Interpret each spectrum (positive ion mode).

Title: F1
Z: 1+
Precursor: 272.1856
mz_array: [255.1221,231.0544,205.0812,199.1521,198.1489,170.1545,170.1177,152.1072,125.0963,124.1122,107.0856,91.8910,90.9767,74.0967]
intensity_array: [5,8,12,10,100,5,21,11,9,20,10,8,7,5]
ann: [null,null,null,null,"C11H20NO2+ loss of C3H6O2","C10H20NO+","C9H16NO2+","C9H14NO+","C8H13O+","C8H14N+","C8H11+",null,null,"C4H12N+"]
-> Ion C14H26NO4+, likely [M+H]+ of C14H25NO4; structure open. (p = 0.85). Elutes at 151 s.

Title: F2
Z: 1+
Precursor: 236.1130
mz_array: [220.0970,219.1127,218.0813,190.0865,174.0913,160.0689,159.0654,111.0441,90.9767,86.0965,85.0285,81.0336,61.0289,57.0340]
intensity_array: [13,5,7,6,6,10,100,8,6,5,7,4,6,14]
ann: [null,null,null,null,null,null,"C7H11O4+ loss of C2H7NO2","C6H7O2+",null,null,"C4H5O2+","C5H5O+","C2H5O2+","C3H5O+"]
-> [M+NH4]+ of C9H14O6; best candidate, uncertain: triacetin, CC(=O)OCC(COC(C)=O)OC(C)=O. (p = 0.61). Elutes at 154 s.
Ranked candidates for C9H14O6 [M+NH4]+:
- triacetin, CC(=O)OCC(COC(C)=O)OC(C)=O: 0.61
- none of these: 0.39

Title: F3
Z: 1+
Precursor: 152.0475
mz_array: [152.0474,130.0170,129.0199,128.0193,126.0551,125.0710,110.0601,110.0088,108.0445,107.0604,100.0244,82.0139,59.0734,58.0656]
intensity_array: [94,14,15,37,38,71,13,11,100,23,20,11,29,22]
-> Best ion formula, uncertain: C6H11KNO+. Another ion of the same compound would help confirm this. Much of the strong signal is not assigned to this ion. Elutes at 155 s.

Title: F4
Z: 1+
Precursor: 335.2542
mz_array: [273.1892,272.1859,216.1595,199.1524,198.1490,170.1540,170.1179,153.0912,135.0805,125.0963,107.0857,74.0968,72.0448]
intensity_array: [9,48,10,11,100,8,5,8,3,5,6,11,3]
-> Fragments with one fitting formula: 170.1540 C10H20NO+, 125.0963 C8H13O+, 107.0857 C8H11+, 74.0968 C4H12N+. Elutes at 156 s.

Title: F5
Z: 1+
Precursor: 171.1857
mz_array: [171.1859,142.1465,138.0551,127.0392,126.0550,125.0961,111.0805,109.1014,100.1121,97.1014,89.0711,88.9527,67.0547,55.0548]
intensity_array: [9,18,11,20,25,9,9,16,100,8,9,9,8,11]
ann: ["C10H23N2+ precursor",null,null,null,null,null,null,null,"C6H14N+ loss of C4H9N","C7H13+ loss of C3H10N2",null,null,"C5H7+","C4H7+"]
-> Ion C10H23N2+, likely [M+H]+ of C10H22N2; structure open. (p = 0.89). Elutes at 157 s.

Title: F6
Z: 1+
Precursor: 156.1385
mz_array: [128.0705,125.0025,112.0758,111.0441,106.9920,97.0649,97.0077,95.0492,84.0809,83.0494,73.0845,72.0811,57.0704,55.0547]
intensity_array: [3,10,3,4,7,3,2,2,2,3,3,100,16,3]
ann: [null,null,null,null,null,null,null,null,null,null,null,"C4H10N+ loss of C5H8O","C4H9+ loss of C5H9NO",null]
-> Ion C9H18NO+, likely [M+H]+ of C9H17NO; structure open. (p = 0.85). Elutes at 163 s.

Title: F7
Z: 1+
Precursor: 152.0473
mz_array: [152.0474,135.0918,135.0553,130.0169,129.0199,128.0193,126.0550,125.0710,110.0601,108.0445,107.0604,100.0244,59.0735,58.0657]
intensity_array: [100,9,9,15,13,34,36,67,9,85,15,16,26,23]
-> Fragments with one fitting formula: 108.0445 C6H6NO+, 58.0657 C3H8N+. Elutes at 166 s.

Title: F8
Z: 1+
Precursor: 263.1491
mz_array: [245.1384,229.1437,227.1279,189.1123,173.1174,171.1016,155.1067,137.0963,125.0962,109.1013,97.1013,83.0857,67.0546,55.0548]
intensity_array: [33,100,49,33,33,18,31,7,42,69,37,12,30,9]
ann: ["C12H21O5+ loss of H2O",null,"C12H19O4+ loss of 2 H2O","C9H17O4+ loss of C3H6O2","C9H17O3+ loss of C3H6O3","C9H15O3+ loss of C3H8O3","C9H15O2+","C9H13O+","C8H13O+","C8H13+","C7H13+","C6H11+","C5H7+","C4H7+"]
-> Ion C12H23O6+, likely [M+H]+ of C12H22O6; structure open. (p = 0.97). Elutes at 169 s.

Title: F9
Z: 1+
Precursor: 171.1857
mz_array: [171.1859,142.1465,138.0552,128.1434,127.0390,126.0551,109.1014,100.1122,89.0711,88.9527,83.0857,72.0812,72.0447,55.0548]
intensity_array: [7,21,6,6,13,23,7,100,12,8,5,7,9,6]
ann: ["C10H23N2+ precursor",null,null,"C8H18N+ loss of C2H5N",null,null,null,"C6H14N+ loss of C4H9N",null,null,"C6H11+ loss of C4H12N2","C4H10N+ loss of C6H13N",null,"C4H7+"]
-> Ion C10H23N2+, likely [M+H]+ of C10H22N2; structure open. (p = 0.89). Elutes at 180 s.

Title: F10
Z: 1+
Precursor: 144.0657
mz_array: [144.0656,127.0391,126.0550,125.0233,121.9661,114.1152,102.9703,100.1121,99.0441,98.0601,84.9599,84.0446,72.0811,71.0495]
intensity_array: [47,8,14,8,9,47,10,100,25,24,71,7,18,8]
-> Ion formula C6H10NO3+; adduct and structure open. Much of the strong signal is not assigned to this ion. Elutes at 181 s.

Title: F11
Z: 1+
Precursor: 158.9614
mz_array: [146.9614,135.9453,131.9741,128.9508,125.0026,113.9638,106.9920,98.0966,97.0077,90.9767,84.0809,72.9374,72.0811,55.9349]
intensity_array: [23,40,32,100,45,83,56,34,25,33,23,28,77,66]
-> Likely inorganic or metal-containing ion. (p = 0.80). Elutes at 181 s.

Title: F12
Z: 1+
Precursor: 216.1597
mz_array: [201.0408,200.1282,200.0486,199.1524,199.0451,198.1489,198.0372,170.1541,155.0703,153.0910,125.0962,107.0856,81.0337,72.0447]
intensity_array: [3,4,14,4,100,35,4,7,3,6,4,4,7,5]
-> Ion C11H22NO3+, likely [M+H]+ of C11H21NO3; structure open. Much of the strong signal is not assigned to this ion. Elutes at 182 s.

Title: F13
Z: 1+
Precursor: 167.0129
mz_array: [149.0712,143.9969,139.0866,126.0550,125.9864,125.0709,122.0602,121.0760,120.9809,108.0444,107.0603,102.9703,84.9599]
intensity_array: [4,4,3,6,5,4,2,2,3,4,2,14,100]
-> Likely calcium adduct ion: CaC5H7N2O2+. (p = 0.65). Elutes at 182 s.

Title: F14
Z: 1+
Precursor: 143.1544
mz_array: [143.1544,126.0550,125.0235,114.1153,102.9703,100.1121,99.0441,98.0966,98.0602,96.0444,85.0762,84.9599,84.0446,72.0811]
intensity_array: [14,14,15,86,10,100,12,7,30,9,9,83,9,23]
ann: ["C8H19N2+ precursor",null,null,null,null,"C6H14N+ loss of C2H5N",null,"C6H12N+ loss of C2H7N",null,null,"C4H9N2+ loss of C4H10",null,null,"C4H10N+ loss of C4H9N"]
-> Ion C8H19N2+, likely [M+H]+ of C8H18N2; structure open. (p = 0.81). Elutes at 183 s.

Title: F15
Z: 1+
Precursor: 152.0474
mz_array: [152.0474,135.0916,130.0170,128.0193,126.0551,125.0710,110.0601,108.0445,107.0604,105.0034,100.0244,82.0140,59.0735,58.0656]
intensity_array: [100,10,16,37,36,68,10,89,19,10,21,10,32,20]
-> Fragments with one fitting formula: 108.0445 C6H6NO+, 58.0656 C3H8N+. Elutes at 187 s.

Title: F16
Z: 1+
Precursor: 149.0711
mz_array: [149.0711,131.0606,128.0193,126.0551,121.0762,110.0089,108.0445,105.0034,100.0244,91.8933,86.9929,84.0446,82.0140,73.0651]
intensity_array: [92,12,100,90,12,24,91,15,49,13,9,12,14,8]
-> Best ion formula, uncertain: C8H9N2O+. A better scan would help confirm this. Much of the strong signal is not assigned to this ion. Elutes at 188 s.

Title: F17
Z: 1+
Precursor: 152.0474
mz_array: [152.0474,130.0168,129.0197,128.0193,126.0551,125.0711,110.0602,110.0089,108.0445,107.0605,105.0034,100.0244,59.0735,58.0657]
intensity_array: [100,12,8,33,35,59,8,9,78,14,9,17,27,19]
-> Fragments with one fitting formula: 108.0445 C6H6NO+, 58.0657 C3H8N+. Elutes at 198 s.

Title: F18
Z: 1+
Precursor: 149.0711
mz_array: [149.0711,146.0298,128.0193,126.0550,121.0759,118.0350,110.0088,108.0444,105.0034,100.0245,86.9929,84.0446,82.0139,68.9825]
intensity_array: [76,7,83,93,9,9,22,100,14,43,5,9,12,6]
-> Best ion formula, uncertain: C8H9N2O+. Much of the strong signal is not assigned to this ion. Elutes at 199 s.

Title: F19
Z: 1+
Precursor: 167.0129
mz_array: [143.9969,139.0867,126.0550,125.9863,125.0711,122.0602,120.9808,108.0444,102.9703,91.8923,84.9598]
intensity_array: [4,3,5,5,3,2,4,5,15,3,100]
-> Likely calcium adduct ion: CaC5H7N2O2+. (p = 0.65). Elutes at 199 s.

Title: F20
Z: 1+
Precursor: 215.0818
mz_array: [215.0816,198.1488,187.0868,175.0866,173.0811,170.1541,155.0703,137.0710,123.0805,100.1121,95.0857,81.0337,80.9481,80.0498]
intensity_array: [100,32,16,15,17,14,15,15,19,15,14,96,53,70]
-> Ion formula C12H11N2O2+; adduct and structure open. A better scan would help confirm this. Elutes at 201 s.

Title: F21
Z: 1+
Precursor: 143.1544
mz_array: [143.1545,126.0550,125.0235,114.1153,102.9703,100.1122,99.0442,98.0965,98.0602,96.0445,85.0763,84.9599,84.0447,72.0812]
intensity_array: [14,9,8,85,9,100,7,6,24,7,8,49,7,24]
ann: ["C8H19N2+ precursor",null,null,null,null,"C6H14N+ loss of C2H5N",null,"C6H12N+ loss of C2H7N",null,null,"C4H9N2+ loss of C4H10",null,null,"C4H10N+ loss of C4H9N"]
-> Ion C8H19N2+, likely [M+H]+ of C8H18N2; structure open. (p = 0.81). Elutes at 207 s.

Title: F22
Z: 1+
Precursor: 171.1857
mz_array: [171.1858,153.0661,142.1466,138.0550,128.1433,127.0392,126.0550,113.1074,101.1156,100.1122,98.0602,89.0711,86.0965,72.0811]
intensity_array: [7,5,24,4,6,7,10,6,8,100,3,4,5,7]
ann: ["C10H23N2+ precursor",null,null,null,"C8H18N+ loss of C2H5N",null,null,"C6H13N2+ loss of C4H10",null,"C6H14N+ loss of C4H9N",null,null,"C5H12N+ loss of C5H11N","C4H10N+ loss of C6H13N"]
-> Ion C10H23N2+, likely [M+H]+ of C10H22N2; structure open. (p = 0.88). Elutes at 207 s.

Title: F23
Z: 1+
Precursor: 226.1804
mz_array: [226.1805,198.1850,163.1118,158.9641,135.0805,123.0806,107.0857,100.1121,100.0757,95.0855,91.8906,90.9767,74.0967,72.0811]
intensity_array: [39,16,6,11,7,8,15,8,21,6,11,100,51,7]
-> Ion formula C13H24NO2+; adduct and structure open. A better scan would help confirm this. Elutes at 208 s.

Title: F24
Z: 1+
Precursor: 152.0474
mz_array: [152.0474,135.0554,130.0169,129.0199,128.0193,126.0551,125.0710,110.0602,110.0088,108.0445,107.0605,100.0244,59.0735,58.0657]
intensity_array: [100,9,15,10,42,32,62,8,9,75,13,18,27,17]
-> Fragments with one fitting formula: 108.0445 C6H6NO+. Elutes at 209 s.

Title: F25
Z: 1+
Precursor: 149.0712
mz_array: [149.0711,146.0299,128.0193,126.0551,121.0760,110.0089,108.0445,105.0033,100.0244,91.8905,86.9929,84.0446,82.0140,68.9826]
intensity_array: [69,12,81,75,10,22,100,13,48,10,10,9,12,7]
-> Ion formula C8H9N2O+; adduct and structure open. A better scan would help confirm this. Much of the strong signal is not assigned to this ion. Elutes at 210 s.

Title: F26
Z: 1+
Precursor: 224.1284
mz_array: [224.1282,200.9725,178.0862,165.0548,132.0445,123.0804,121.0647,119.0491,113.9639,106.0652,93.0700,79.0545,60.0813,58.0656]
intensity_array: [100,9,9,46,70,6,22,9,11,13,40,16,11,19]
ann: ["C12H18NO3+ precursor",null,"C10H12NO2+ loss of C2H6O","C9H9O3+ loss of C3H9N",null,"C8H11O+","C8H9O+","C8H7O+",null,"C7H8N+","C7H9+","C6H7+","C3H10N+","C3H8N+"]
-> Ion formula C12H18NO3+; adduct and structure open. (p = 0.98). Elutes at 211 s.

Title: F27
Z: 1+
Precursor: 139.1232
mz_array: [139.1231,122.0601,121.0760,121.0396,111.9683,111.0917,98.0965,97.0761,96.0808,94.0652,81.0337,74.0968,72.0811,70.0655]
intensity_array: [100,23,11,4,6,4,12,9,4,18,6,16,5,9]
ann: ["C8H15N2+ precursor",null,null,null,null,"C6H11N2+ loss of C2H4","C6H12N+ loss of C2H3N","C5H9N2+ loss of C3H6","C6H10N+ loss of C2H5N","C6H8N+ loss of C2H7N",null,"C4H12N+ loss of C4H3N","C4H10N+ loss of C4H5N","C4H8N+ loss of C4H7N"]
-> Best ion formula, uncertain: C8H15N2+. (p = 0.85). Elutes at 214 s.

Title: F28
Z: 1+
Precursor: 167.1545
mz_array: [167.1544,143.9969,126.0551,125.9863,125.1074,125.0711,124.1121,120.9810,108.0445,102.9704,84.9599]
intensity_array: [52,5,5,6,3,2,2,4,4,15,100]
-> Best ion formula, uncertain: C10H19N2+. Another ion of the same compound would help confirm this. Much of the strong signal is not assigned to this ion. Elutes at 216 s.

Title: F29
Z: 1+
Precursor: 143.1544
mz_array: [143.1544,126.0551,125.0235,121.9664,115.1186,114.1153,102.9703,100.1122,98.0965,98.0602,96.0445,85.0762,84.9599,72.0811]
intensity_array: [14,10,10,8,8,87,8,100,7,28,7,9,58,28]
ann: ["C8H19N2+ precursor",null,null,null,null,null,null,"C6H14N+ loss of C2H5N","C6H12N+ loss of C2H7N",null,null,"C4H9N2+ loss of C4H10",null,"C4H10N+ loss of C4H9N"]
-> Ion C8H19N2+, likely [M+H]+ of C8H18N2; structure open. (p = 0.73). Elutes at 218 s.

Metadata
Organism: Homo sapiens
Mass spectrometer: Q Exactive
This injection: material: human milk
Tags: Human milk, Breastmilk
Accession: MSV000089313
